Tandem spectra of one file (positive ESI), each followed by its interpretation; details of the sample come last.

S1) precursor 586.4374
Vs, over 70%: 474.3126 [C28H45NO3P+]. S, 30 to 70%: 418.2496 [C24H37NO3P+], 475.3157, 530.3746 [C32H53NO3P+ (loss of C4H8)]. M, 10 to 30%: 362.1879 [C20H29NO3P+], 419.2533, 531.3781. W, up to 10%: 282.1613, 306.1250 [C16H21NO3P+], 324.2076, 363.1900, 476.3182, 532.3817, 586.4395 [precursor].
Result: C36H61NO3P+; most likely C36H60NO3P as [M+H]+. No structure assigned. Class: Benzene and substituted derivatives. Confidence 0.83. tR 9.7 min.
Candidates for C36H60NO3P [M+H]+, with the chance of each: CCCCN(CCCC)P(=O)(Oc1ccc(C(C)(C)C)cc1C(C)(C)C)Oc1ccc(C(C)(C)C)cc1C(C)(C)C (in silico), p=0.11; CC(C)(C)c1cc(C(C)(C)C)c(OP(N)(=O)Oc2c(C(C)(C)C)cc(C(C)(C)C)cc2C(C)(C)C)c(C(C)(C)C)c1 (in silico), p=0.03; not listed, p=0.86

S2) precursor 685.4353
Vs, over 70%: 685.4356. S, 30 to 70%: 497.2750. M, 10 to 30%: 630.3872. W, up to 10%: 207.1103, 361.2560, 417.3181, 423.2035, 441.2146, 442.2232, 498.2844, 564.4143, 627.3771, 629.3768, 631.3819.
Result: Tentative composition C42H63NaO4P+. Another ion of the same compound would help confirm this. tR 9.8 min.

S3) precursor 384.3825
Vs, over 70%: 296.2951 [C19H38NO+ (loss of C5H12O)]. M, 10 to 30%: 114.1281 [C7H16N+], 142.1577, 212.2354, 213.0098, 226.2549 [C15H32N+], 280.3012 [C19H38N+], 282.3155 [C19H40N+], 284.2971 [C18H38NO+], 285.2969, 297.2962, 298.3065, 314.3043, 384.3825 [precursor].
Result: Tentative composition C24H50NO2+. Confidence 0.87. tR 9.0 min.

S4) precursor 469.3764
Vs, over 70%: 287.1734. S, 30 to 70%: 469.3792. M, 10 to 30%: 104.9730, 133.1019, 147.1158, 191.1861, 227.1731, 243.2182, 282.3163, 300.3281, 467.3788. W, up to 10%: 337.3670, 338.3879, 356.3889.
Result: Fragments with one fitting formula: 133.1019 C10H13+. tR 9.4 min.

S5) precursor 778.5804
Vs, over 70%: 778.5811 [precursor]. W, up to 10%: 496.3247 [C25H47NNaO7+], 598.5170 [C37H69NNaO3+].
Result: Tentatively the lipid HexCer 37:2;O3 (C43H81NO9, [M+Na]+). A better scan would help confirm this. Confidence 0.68. tR 9.3 min.

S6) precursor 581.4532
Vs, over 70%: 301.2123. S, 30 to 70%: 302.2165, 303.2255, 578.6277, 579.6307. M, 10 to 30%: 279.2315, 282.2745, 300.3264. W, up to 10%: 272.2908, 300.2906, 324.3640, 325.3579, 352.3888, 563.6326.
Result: Ion formula C36H62NaO4+; adduct and structure open. A better scan would help confirm this. Some main peaks are unassigned, so the spectrum may be mixed. tR 9.5 min.

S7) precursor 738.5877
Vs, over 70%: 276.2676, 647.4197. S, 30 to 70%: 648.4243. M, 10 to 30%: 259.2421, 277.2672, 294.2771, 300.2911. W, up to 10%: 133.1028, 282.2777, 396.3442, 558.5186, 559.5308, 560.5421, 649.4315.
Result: Ion formula C43H80NO8+; adduct and structure open. A better scan would help confirm this. tR 9.3 min.

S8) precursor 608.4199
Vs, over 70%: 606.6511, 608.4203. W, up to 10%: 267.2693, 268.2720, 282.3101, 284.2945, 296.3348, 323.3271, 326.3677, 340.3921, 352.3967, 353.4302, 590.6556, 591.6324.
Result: Tentative composition C36H60NNaO3P+. Another ion of the same compound would help confirm this. tR 9.7 min.

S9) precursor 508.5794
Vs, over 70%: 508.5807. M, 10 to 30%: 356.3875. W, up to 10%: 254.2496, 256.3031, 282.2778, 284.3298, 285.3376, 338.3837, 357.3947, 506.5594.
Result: Tentative composition C35H74N+. A better scan would help confirm this. tR 9.7 min.

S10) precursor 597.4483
Vs, over 70%: 597.4476 [precursor]. M, 10 to 30%: 317.2083 [C18H30NaO3+]. W, up to 10%: 318.2116, 319.2158, 321.2368, 341.2034, 429.3303, 593.6772, 594.6811, 595.6882.
Result: Tentative composition C36H62NaO5+. Confidence 0.61. tR 9.1 min.

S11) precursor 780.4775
Vs, over 70%: 780.4783 [precursor]. M, 10 to 30%: 400.1933 [C26H26NO3+]. W, up to 10%: 145.0985, 147.1209, 184.0779, 205.1040, 293.2219, 344.1419 [C19H23NO3P+], 401.1998, 456.2649, 480.1963, 490.2537, 777.5378, 778.5530.
Result: Probably PS 36:6, C42H70NO10P, as [M+H]+. A better scan would help confirm this. Confidence 0.70. tR 9.5 min.

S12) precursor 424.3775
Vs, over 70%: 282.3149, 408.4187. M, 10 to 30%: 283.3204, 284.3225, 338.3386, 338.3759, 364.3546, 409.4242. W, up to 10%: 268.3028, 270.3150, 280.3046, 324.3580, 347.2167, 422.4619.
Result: Tentative composition C26H50NO3+. tR 9.3 min.

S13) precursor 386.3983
Vs, over 70%: 282.3173 [C19H40N+], 284.3318 [C19H42N+], 300.3265 [C19H42NO+ (loss of C5H10O)]. M, 10 to 30%: 283.3169, 285.3351, 301.3294, 368.3885 [C24H50NO+ (loss of H2O)]. W, up to 10%: 128.1463, 286.3350, 296.3300, 302.3344, 338.3797 [C23H48N+ (loss of CH4O2)], 369.3896, 386.4004 [precursor].
Result: C24H52NO2+; most likely C24H51NO2 as [M+H]+. No structure assigned. Confidence 0.72. tR 9.4 min.

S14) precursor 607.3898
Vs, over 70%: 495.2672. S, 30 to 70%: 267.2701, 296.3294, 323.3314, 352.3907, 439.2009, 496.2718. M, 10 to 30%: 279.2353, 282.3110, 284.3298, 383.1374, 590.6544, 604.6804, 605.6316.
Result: Tentative composition C38H56O4P+. A better scan would help confirm this. tR 9.6 min.

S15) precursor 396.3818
Vs, over 70%: 310.3470 [C21H44N+ (loss of C4H6O2)]. M, 10 to 30%: 161.1360, 311.3504, 323.3305 [C22H43O+ (loss of C3H7NO)], 340.3960 [C23H50N+ (loss of C2O2)], 394.4135. W, up to 10%: 114.1308, 149.1340 [C11H17+], 159.1215, 199.1472, 295.3009 [C20H39O+], 326.3484, 341.3961, 396.3760.
Result: Tentative composition C25H50NO2+. Confidence 0.60. tR 9.6 min.

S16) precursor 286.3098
Vs, over 70%: 254.2839 [C17H36N+ (loss of CH4O)]. S, 30 to 70%: 198.2207. M, 10 to 30%: 170.1899 [C11H24N+], 216.2321 [C13H30NO+ (loss of C5H10)]. W, up to 10%: 146.0891, 153.1345, 176.0803, 184.2106, 212.2298, 217.2371, 255.2798, 256.1344, 284.2930, 284.3277.
Result: C18H40NO+; most likely C18H39NO as [M+H]+. No structure assigned. A better scan would help confirm this. Confidence 0.91. tR 9.1 min.

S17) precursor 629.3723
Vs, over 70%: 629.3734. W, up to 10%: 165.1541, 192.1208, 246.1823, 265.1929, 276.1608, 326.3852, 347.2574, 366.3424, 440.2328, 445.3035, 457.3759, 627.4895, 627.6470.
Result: Tentative composition C38H55NaO4P+. Another ion of the same compound would help confirm this. tR 9.6 min.

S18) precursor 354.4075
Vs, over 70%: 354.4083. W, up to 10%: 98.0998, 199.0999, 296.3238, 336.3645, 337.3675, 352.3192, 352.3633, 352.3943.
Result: Tentative composition C24H52N+. A better scan would help confirm this. tR 9.6 min.

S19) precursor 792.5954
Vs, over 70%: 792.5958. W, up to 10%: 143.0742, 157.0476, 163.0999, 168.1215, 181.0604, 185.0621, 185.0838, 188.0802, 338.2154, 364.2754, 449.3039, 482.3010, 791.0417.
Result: Tentative composition C44H83NNaO9+. Another ion of the same compound would help confirm this. tR 9.5 min.

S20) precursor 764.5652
Vs, over 70%: 764.5632 [precursor]. W, up to 10%: 149.0824 [C6H13O4+], 184.0803, 207.1056 [C15H13N+•], 326.3397, 339.3429, 343.2387, 348.2763 [C18H38NO5+], 354.4090 [C24H52N+], 368.3581, 437.3773 [C29H50NaO+], 597.4424, 598.4592, 601.4869.
Result: C42H79NNaO9+; most likely C42H79NO9 as [M+Na]+. No structure assigned. Class: Sphingolipids. A better scan would help confirm this. Confidence 0.87. tR 9.0 min.

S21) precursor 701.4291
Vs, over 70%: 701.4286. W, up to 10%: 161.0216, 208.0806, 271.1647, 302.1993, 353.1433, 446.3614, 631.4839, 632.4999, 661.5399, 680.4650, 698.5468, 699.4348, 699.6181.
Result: Tentative composition C42H63NaO5P+. Another ion of the same compound would help confirm this. tR 9.6 min.

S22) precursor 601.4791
Vs, over 70%: 601.4793 [precursor]. M, 10 to 30%: 319.2235 [C18H32NaO3+]. W, up to 10%: 142.1242, 167.1098, 219.1746 [C15H23O+], 303.2267, 305.1970, 320.2271, 321.2408 [C18H34NaO3+], 322.2430, 487.2946, 598.4549, 599.4503.
Result: C36H66NaO5+; most likely C36H66O5 as [M+Na]+. No structure assigned. Class: Fatty Acyls. Confidence 0.85. tR 9.1 min.
Candidates for C36H66O5 [M+Na]+, with the chance of each: CCCCCCC(O)CC=CCCCCCCCC(=O)OC(=O)CCCCCCCC=CCC(O)CCCCCC, p=0.23; CCCCCCC(O)CC=CCCCCCCCC(=O)OC(CC=CCCCCCCCC(=O)O)CCCCCC, p=0.10; CCCCCCC(CC=CCCCCCCCC(=O)O)OC(CC=CCCCCCCCC(=O)O)CCCCCC, p=0.06; CCCCCC=CCC(CCCCCCCCC(=O)O)OC(CC=CCCCCC)CCCCCCCCC(=O)O, p=0.05; 10-[(Z)-10-hydroxyoctadec-12-enoyl]oxyoctadec-12-enoic acid, CCCCCC=CCC(O)CCCCCCCCC(=O)OC(CC=CCCCCC)CCCCCCCCC(=O)O, p=0.05; not listed, p=0.51

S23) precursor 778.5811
Vs, over 70%: 778.5800 [precursor]. W, up to 10%: 348.2863 [C20H39NNaO2+], 496.3257.
Result: Probably HexCer 37:2;O3, C43H81NO9, as [M+Na]+. Confidence 0.73. tR 9.2 min.

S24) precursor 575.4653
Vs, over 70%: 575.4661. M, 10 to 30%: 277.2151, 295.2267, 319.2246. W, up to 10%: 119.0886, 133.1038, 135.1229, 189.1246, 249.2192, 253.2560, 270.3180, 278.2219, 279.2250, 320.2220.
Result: Tentative composition C36H63O5+. A better scan would help confirm this. tR 9.1 min.

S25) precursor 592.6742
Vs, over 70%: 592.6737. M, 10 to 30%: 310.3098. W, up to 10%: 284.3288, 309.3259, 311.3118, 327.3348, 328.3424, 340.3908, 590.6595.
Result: Tentative composition C41H86N+. tR 9.4 min.

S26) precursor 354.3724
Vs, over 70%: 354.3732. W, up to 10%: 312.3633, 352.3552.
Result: Ion formula C23H48NO+; adduct and structure open. A better scan would help confirm this. tR 9.3 min.

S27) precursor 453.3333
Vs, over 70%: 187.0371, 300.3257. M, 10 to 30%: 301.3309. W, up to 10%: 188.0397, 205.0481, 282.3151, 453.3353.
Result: Tentative composition C28H46NaO3+. A better scan would help confirm this. Some main peaks are unassigned, so the spectrum may be mixed. tR 9.2 min.

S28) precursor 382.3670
Vs, over 70%: 340.3570 [C22H46NO+ (loss of C2H2O)]. S, 30 to 70%: 282.3145. M, 10 to 30%: 326.3368, 341.3588, 380.3917. W, up to 10%: 95.0846, 101.0633, 114.0921, 130.1247, 135.1215, 282.2746, 283.3193, 324.3213, 380.4273.
Result: Ion formula C24H48NO2+; adduct and structure open. A better scan would help confirm this. Confidence 0.97. tR 9.3 min.

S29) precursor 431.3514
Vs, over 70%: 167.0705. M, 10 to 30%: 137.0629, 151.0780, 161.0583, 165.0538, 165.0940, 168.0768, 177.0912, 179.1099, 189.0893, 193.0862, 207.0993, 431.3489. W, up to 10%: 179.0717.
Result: Tentative composition C28H47O3+. A better scan would help confirm this. tR 9.2 min.

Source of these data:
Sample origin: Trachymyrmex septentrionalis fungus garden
Mass spectrometer: maXis
Method: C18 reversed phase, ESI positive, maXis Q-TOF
Material: fungus garden
Extract: dichloromethane:methanol 2:1
Dataset: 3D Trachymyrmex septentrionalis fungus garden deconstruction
